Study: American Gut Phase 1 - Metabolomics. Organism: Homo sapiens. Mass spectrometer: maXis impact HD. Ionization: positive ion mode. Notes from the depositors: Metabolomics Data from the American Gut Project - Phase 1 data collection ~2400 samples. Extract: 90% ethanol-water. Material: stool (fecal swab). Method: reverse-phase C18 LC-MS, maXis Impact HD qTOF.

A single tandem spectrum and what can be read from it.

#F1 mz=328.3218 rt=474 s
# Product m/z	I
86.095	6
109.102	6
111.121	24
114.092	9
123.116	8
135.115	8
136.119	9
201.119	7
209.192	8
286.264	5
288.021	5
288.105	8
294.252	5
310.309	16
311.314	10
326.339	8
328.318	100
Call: Tentative composition C20H42NO2+.
